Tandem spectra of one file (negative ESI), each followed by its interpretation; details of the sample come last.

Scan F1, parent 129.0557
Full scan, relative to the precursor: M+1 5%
Major [above 15% of base peak]: 41.0029 [C2HO- (loss of C4H8O2)]; 41.0142; 41.9981; 57.0341 [C3H5O- (loss of C3H4O2)]; 59.0135 [C2H3O2- (loss of C4H6O)]; 67.0185 [C4H3O- (loss of C2H6O2)]; 67.9492; 71.8927; 83.0498 [C5H7O- (loss of CH2O2)]; 85.0290 [C4H5O2- (loss of C2H4O)]; 85.0656 [C5H9O- (loss of CO2)]; 87.0085 [C3H3O3- (loss of C3H6)]; 129.0550 [C6H9O3- precursor] | Minor [below 15%]: 95.8682
Which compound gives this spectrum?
Ion formula C6H9O3-; adduct and structure open. (p = 1.00). RT = 2.7 min Collision energy 35.

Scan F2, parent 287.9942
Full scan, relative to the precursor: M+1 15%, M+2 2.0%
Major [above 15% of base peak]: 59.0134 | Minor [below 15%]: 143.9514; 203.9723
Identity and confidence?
By mass alone: 59.0134 C2H3O2-. Tentative formulas, best first: C8H8N3O5P2-, score 0.44. RT = 2.7 min Collision energy 35.

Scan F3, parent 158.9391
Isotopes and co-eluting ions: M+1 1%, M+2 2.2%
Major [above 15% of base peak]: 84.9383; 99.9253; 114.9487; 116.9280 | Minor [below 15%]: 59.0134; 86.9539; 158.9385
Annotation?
Likely inorganic or metal-containing ion. (p = 0.80). RT = 2.7 min Collision energy 35.

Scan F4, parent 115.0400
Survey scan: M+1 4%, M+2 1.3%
Major [above 15% of base peak]: 41.0029 [C2HO- (loss of C3H6O2)]; 43.0185 [C2H3O- (loss of C3H4O2)]; 68.9954; 71.0134 [C3H3O2- (loss of C2H4O)]; 71.0498 [C4H7O- (loss of CO2)]; 97.9308 | Minor [below 15%]: 41.9981; 44.9978 [CHO2- (loss of C4H6O)]; 59.0135 [C2H3O2- (loss of C3H4O)]; 69.0201; 84.9382; 97.0290; 99.9253; 115.0395 [C5H7O3- precursor]
Which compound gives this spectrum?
Ion formula C5H7O3-; adduct and structure open. (p = 0.98). RT = 2.7 min Collision energy 35.

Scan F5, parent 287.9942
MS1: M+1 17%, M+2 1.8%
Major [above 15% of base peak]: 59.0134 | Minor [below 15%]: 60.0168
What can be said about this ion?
By mass alone: 59.0134 C2H3O2-. Tentative formulas, best first: C8H8N3O5P2-, score 0.15. RT = 2.7 min Collision energy 35.

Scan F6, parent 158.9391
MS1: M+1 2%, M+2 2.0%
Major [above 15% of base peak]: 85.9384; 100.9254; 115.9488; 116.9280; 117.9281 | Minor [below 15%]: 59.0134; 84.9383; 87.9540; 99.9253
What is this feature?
Likely inorganic or metal-containing ion. (p = 0.80). RT = 2.7 min Collision energy 35.

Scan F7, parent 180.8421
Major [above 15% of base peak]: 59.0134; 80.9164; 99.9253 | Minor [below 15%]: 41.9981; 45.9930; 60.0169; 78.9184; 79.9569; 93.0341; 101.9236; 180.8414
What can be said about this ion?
Likely inorganic or metal-containing ion. (p = 0.80). RT = 2.7 min Collision energy 35.

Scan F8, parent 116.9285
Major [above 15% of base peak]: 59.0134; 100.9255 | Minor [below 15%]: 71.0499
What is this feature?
Unknown. RT = 2.7 min Collision energy 35.

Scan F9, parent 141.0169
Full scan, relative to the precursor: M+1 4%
Major [above 15% of base peak]: 59.0134 [C2H3O2- (loss of C2H3NaO2)] | Minor [below 15%]: 80.9164
Which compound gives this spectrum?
Tentative composition C4H6NaO4-. This ion alone may not settle the call. (p = 0.87). RT = 2.7 min Collision energy 35.

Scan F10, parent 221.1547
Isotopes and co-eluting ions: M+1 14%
Major [above 15% of base peak]: 59.0134 [C2H3O2- (loss of C12H18)]; 78.9185; 221.1537 [C14H21O2- precursor] | Minor [below 15%]: 52.9511; 57.0341; 68.0159; 73.0292 [C3H5O2- (loss of C11H16)]; 80.9164; 83.0717; 113.0239; 123.0086; 141.0188; 141.0247; 164.0838; 205.1230 [C13H17O2- (loss of CH4)]
What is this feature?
Likely formula C14H22O2 ([M-H]-, ion C14H21O2-). A better scan would help confirm this. (p = 0.80). RT = 2.7 min Collision energy 35.
Possible structures for C14H22O2 [M-H]- (probability): 25% Rishitin, C=C(C)C1CCC2=C(C1)C(C)C(O)C(O)C2; 75% other

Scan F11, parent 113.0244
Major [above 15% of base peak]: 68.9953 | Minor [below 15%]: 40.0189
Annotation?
Likely formula C5H6O3 ([M-H]-, ion C5H5O3-). Some main peaks are unassigned, so the spectrum may be mixed. The spectrum may be mixed. RT = 2.7 min Collision energy 35.

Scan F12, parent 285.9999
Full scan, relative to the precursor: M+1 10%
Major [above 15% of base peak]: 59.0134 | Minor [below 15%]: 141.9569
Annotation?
By mass alone: 59.0134 C2H3O2-. Tentative formulas, best first: C7H10Cl2N3O5-, score 0.09. RT = 2.7 min Collision energy 35.

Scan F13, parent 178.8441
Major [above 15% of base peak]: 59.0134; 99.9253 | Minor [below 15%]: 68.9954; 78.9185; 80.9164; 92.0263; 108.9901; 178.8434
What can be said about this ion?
Likely inorganic or metal-containing ion. (p = 0.80) The spectrum may be mixed. RT = 2.7 min Collision energy 35.

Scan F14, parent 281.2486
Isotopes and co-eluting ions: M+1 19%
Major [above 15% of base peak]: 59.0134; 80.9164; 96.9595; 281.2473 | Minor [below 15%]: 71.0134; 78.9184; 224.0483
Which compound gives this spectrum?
Tentative composition C18H33O2-. RT = 2.7 min Collision energy 35.

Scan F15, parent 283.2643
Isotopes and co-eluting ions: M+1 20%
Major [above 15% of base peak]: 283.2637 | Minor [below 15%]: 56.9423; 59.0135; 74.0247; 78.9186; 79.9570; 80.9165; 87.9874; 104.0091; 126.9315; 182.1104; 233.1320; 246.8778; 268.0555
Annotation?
Tentative composition C18H35O2-. RT = 2.7 min Collision energy 35.

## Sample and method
Organism: Homo sapiens
Mass spectrometer: Thermo Orbitrap Fusion Lumos Tribrid
Preparation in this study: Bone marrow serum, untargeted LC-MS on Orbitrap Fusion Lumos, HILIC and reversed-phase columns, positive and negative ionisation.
Method: HILIC negative
Material: bone marrow serum
Treatment: CD19 CAR T cell therapy
Clinical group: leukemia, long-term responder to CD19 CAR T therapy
Time: day 28 after CAR T infusion
Data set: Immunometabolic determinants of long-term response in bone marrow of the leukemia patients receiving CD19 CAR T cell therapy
